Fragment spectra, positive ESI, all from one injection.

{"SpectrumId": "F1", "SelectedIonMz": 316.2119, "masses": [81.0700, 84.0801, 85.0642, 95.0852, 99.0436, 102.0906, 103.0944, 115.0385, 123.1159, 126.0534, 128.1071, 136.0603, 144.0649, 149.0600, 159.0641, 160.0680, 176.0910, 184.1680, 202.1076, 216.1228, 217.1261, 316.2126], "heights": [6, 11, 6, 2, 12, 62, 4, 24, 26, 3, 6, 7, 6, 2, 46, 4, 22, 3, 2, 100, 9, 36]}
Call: Tentatively COC(=O)CCC(=O)OCCN1C(C)(C)CC(O)CC1(C)C or a related isomer (C16H29NO5, [M+H]+). Confidence 0.52. Observed at 14 s.
Ranked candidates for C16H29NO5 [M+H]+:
  COC(=O)CCC(=O)OCCN1C(C)(C)CC(O)CC1(C)C (0.37)
  C=C(CC(=O)OC)OOCCN1C(C)(C)CC(O)CC1(C)C (0.06)
  COC(=O)CCC(=O)OCCN1C(C)(C)CCC(O)C1(C)C (0.03)
  none of these (0.54)
Fragment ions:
  316.2126 C16H30NO5+ (precursor)
  216.1228 C10H18NO4+
  176.0910 C7H14NO4+
  159.0641 C7H11O4+
  144.0649 C6H10NO3+
  136.0603 C4H10NO4+
  128.1071 C7H14NO+
  123.1159 C9H15+
  115.0385 C5H7O3+
  102.0906 C5H12NO+
  99.0436 C5H7O2+
  85.0642 C5H9O+
  84.0801 C5H10N+
  81.0700 C6H9+

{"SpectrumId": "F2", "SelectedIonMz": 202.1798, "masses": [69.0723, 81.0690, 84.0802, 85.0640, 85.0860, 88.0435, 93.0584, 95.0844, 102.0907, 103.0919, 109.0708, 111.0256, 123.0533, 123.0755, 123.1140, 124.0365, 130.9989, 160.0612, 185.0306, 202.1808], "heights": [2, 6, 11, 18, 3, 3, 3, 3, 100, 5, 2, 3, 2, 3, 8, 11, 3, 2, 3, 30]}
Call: [M+H]+ of C11H23NO2; best candidate, uncertain: 4-Hydroxy-1-(2-hydroxyethyl)-2,2,6,6-tetramethylpiperidine, CC1(C)CC(O)CC(C)(C)N1CCO. Class: Piperidines. A better scan would help confirm this. Confidence 0.52. Observed at 15 s.
Ranked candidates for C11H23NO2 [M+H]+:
  4-Hydroxy-1-(2-hydroxyethyl)-2,2,6,6-tetramethylpiperidine, CC1(C)CC(O)CC(C)(C)N1CCO (0.52)
  2,2-diethyl-1-hydroxy-6,6-dimethylpiperidin-4-ol, CCC1(CC)CC(O)CC(C)(C)N1O (0.04)
  1-(2-hydroxyethyl)-2,2,5,6-tetramethylpiperidin-4-ol, CC1C(O)CC(C)(C)N(CCO)C1C (0.03)
  1-(1-hydroxyethyl)-2,2,6,6-tetramethylpiperidin-4-ol, CC(O)N1C(C)(C)CC(O)CC1(C)C (0.03)
  1-hydroxy-2,2,6-trimethyl-6-propylpiperidin-4-ol, CCCC1(C)CC(O)CC(C)(C)N1O (0.03)
  none of these (0.35)
Fragment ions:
  202.1808 C11H24NO2+ (precursor)
  102.0907 C5H12NO+
  85.0640 C5H9O+
  84.0802 C5H10N+
  81.0690 C6H9+

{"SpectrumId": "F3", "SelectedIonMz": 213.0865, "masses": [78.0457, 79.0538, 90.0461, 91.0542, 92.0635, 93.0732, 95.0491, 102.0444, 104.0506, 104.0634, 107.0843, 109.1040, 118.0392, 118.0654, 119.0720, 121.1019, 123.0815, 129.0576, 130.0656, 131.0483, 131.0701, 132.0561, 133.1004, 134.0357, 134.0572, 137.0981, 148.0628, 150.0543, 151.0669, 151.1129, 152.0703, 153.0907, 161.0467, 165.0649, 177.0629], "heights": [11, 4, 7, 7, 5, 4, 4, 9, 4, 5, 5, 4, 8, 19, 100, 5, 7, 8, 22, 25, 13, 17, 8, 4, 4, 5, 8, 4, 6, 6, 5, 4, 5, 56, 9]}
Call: Likely NC(CO)C(O)c1ccc([N+](=O)[O-])cc1 (C9H12N2O4, [M+H]+). Class: Benzene and substituted derivatives. Confidence 0.74. Observed at 31 s.
Ranked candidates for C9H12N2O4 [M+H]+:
  NC(CO)C(O)c1ccc([N+](=O)[O-])cc1 (0.74)
  none of these (0.26)
Fragment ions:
  165.0649 C8H9N2O2+ (loss of CH4O2)
  152.0703 C8H10NO2+ (loss of CH3NO2)
  131.0701 C6H11O3+ (loss of C3H2N2O)
  119.0720 C8H9N+•
  118.0654 C8H8N+ (loss of CH5NO4)
  107.0843 C8H11+
  95.0491 C6H7O+
  91.0542 C7H7+ benzyl/tropylium
  79.0538 C6H7+
  78.0457 C6H6+•

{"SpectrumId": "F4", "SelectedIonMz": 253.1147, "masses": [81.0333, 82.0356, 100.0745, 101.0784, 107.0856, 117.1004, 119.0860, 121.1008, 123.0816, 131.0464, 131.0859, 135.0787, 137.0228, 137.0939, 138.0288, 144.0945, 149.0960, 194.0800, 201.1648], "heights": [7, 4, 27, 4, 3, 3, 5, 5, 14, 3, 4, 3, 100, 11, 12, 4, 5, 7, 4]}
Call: Small ions: 81.0333 C5H5O+. Observed at 67 s.

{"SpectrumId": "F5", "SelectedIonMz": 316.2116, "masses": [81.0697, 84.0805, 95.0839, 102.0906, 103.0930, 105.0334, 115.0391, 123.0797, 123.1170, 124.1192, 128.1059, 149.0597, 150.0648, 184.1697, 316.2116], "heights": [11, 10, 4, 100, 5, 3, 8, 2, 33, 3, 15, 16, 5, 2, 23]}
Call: Ion C16H30NO5+, likely [M+H]+ of C16H29NO5; structure open. Class: Fatty Acyls. Confidence 0.89. Observed at 136 s.
Ranked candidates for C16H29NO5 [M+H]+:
  COC(=O)CCC(=O)OCCN1C(C)(C)CC(O)CC1(C)C (0.11)
  CC1(C)CC(OC(=O)CCCC(=O)O)CC(C)(C)N1CCO (in silico) (0.03)
  COC(=O)CCC(=O)OC1CC(C)(C)N(CCO)C(C)(C)C1 (in silico) (0.03)
  none of these (0.83)
Fragment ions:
  316.2116 C16H30NO5+ (precursor)
  149.0597 C9H9O2+
  128.1059 C7H14NO+
  123.1170 C9H15+
  115.0391 C5H7O3+
  102.0906 C5H12NO+
  84.0805 C5H10N+
  81.0697 C6H9+

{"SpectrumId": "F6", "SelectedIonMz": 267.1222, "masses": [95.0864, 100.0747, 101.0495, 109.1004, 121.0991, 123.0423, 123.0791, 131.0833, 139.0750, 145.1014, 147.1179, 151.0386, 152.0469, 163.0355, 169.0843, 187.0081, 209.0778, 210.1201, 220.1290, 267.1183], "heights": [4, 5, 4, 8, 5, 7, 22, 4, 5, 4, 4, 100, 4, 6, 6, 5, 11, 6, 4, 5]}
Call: Best ion formula, uncertain: C14H19O5+. Confidence 0.74. Observed at 140 s.
Fragment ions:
  169.0843 C9H13O3+ (loss of C5H6O2)
  151.0386 C8H7O3+
  139.0750 C8H11O2+
  109.1004 C8H13+

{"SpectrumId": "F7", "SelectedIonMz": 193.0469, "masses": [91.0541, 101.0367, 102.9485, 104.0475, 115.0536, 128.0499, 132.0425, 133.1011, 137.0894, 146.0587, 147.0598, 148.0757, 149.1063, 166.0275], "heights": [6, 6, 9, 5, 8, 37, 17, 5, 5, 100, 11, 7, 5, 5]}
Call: Best ion formula, uncertain: C8H10NaO4+. Another ion of the same compound would help confirm this. Observed at 152 s.

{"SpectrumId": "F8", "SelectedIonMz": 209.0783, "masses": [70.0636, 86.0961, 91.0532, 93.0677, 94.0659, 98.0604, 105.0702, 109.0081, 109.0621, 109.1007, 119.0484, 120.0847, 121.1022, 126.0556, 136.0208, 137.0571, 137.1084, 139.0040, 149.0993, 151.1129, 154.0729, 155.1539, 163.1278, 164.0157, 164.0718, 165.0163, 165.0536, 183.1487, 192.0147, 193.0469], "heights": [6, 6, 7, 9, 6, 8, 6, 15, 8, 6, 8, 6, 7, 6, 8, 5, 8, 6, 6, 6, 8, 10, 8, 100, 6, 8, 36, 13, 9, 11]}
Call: Small ions: 109.1007 C8H13+, 91.0532 C7H7+. Observed at 154 s.

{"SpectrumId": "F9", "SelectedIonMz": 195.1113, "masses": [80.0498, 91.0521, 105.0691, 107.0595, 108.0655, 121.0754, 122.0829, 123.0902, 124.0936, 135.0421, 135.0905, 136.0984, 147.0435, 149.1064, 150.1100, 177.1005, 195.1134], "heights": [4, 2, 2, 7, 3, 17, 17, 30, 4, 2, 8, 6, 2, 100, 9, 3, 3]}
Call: Ion C10H15N2O2+, likely [M+H]+ of C10H14N2O2; structure open. Confidence 0.90. Observed at 155 s.
Fragment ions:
  195.1134 C10H15N2O2+ (precursor)
  149.1064 C9H13N2+ (loss of CH2O2)
  135.0905 C8H11N2+ (loss of C2H4O2)
  122.0829 C7H10N2+•
  121.0754 C7H9N2+ (loss of C3H6O2)
  107.0595 C6H7N2+ (loss of C4H8O2)

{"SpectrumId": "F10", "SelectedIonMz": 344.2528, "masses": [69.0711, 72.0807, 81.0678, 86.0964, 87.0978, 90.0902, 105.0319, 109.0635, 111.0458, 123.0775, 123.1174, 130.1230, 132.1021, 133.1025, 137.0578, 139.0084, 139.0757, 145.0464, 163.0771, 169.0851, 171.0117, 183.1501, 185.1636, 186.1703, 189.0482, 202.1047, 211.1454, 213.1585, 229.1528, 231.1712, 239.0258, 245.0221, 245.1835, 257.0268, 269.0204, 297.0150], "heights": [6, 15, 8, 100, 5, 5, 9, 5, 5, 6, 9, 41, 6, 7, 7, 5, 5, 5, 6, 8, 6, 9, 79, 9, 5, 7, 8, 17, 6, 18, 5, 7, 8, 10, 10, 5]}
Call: Best ion formula, uncertain: C17H34N3O4+. A better scan would help confirm this. Confidence 0.78. Observed at 169 s.
Ranked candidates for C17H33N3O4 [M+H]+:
  Leu-Val-Ile, CCC(C)C(NC(=O)C(NC(=O)C(N)CC(C)C)C(C)C)C(=O)O (0.10)
  Val-Ile-Leu, CCC(C)C(NC(=O)C(N)C(C)C)C(=O)NC(CC(C)C)C(=O)O (0.03)
  Ile-Val-Ile, CCC(C)C(N)C(=O)NC(C(=O)NC(C(=O)O)C(C)CC)C(C)C (0.03)
  none of these (0.84)
Fragment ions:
  231.1712 C14H21N3+•
  229.1528 C11H21N2O3+
  213.1585 C11H21N2O2+
  185.1636 C10H21N2O+
  169.0851 C9H13O3+
  139.0757 C8H11O2+
  132.1021 C6H14NO2+
  130.1230 C7H16NO+
  109.0635 C7H9O+
  90.0902 C4H12NO+
  86.0964 C5H12N+
  72.0807 C4H10N+

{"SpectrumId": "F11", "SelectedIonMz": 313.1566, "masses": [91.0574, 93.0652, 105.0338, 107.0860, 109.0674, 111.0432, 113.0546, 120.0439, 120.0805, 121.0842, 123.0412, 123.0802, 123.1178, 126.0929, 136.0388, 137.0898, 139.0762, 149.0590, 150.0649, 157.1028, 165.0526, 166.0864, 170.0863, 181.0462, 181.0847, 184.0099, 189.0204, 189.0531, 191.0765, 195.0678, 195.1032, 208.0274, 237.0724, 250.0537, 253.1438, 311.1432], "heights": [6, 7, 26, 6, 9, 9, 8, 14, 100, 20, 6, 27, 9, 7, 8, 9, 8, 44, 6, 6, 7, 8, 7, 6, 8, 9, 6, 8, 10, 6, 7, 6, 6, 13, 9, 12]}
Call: Small ions: 166.0864 C9H12NO2+, 120.0805 C8H10N+. Often a marker: 120.0805 (phenylalanine immonium); isomers are possible. Observed at 170 s.

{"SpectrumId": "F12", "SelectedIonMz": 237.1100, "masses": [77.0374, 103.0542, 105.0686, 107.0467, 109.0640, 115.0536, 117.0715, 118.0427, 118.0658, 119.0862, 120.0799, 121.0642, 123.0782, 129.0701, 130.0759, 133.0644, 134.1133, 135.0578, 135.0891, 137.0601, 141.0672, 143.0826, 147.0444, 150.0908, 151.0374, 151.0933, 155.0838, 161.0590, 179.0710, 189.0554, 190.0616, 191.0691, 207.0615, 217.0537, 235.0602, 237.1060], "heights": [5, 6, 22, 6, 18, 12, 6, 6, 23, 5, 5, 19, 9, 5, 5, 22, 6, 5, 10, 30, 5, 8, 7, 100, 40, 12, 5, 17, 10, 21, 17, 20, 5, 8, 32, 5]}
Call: Small ions: 115.0536 C9H7+, 105.0686 C8H9+, 77.0374 C6H5+. Observed at 171 s.

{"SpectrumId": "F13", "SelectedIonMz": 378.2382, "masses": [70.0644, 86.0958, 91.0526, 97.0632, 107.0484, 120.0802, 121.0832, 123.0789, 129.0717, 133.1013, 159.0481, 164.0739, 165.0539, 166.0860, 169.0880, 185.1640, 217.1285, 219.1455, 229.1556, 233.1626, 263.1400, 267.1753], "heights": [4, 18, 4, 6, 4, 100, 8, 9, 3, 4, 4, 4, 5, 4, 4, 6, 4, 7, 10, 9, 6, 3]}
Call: Tentatively Phe-Leu-Val, CC(C)CC(NC(=O)C(N)Cc1ccccc1)C(=O)NC(C(=O)O)C(C)C or a related isomer (C20H31N3O4, [M+H]+). Confidence 0.51. Observed at 176 s.
Fragment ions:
  233.1626 C14H21N2O+
  229.1556 C14H19N3+•
  185.1640 C10H21N2O+
  166.0860 C9H12NO2+
  165.0539 C9H9O3+
  120.0802 C8H10N+
  86.0958 C5H12N+

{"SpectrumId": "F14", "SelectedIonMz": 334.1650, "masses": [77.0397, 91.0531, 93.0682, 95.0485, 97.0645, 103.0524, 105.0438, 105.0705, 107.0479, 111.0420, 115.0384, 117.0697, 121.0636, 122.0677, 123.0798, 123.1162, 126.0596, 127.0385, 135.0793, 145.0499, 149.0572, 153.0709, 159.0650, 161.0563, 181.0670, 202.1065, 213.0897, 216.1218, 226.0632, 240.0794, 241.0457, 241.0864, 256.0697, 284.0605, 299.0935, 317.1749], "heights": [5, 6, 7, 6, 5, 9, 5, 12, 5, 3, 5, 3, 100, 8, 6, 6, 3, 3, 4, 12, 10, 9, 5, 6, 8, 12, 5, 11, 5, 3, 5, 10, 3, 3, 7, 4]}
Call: Ion C18H24NO5+, likely [M+H]+ of C18H23NO5; structure open. Confidence 0.80. Observed at 176 s.
Fragment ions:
  216.1218 C10H18NO4+
  213.0897 C14H13O2+
  202.1065 C9H16NO4+
  159.0650 C7H11O4+
  135.0793 C9H11O+
  123.1162 C9H15+
  121.0636 C8H9O+
  115.0384 C5H7O3+
  107.0479 C7H7O+
  97.0645 C6H9O+
  95.0485 C6H7O+
  91.0531 C7H7+

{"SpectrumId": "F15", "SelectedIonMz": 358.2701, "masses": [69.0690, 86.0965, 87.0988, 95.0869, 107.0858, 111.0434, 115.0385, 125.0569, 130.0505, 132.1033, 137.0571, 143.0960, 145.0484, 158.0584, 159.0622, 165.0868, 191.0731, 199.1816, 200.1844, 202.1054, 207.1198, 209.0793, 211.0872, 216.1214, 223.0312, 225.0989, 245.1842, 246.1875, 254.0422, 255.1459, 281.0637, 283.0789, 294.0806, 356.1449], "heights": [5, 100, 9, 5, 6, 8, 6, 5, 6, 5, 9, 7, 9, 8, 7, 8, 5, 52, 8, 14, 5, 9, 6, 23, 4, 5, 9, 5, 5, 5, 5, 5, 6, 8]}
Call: Best ion formula, uncertain: C18H36N3O4+. Confidence 0.58. Observed at 180 s.
Ranked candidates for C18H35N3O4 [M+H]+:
  Leu-leu-leu, CC(C)CC(N)C(=O)NC(CC(C)C)C(=O)NC(CC(C)C)C(=O)O (0.21)
  Ile-Ile-Ile, CCC(C)C(N)C(=O)NC(C(=O)NC(C(=O)O)C(C)CC)C(C)CC (0.08)
  Leu-Ile-Ile, CCC(C)C(NC(=O)C(NC(=O)C(N)CC(C)C)C(C)CC)C(=O)O (0.05)
  Leu-Leu-Ile, CCC(C)C(NC(=O)C(CC(C)C)NC(=O)C(N)CC(C)C)C(=O)O (0.04)
  Ile-Leu-Leu, CCC(C)C(N)C(=O)NC(CC(C)C)C(=O)NC(CC(C)C)C(=O)O (0.04)
  none of these (0.58)
Fragment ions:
  245.1842 C12H25N2O3+
  216.1214 C10H18NO4+
  202.1054 C9H16NO4+
  165.0868 C5H13N2O4+
  158.0584 C10H8NO+
  145.0484 C6H9O4+
  115.0385 C5H7O3+
  111.0434 C6H7O2+
  107.0858 C8H11+
  86.0965 C5H12N+
  69.0690 C5H9+

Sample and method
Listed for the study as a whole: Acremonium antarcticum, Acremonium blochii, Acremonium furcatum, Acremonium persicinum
Mass spectrometer: impact HD
Preparation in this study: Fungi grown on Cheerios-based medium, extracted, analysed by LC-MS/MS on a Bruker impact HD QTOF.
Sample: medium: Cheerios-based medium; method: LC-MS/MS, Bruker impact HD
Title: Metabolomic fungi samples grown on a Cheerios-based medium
Tags: Metabolomic, fungi, Microbes, Cheerios
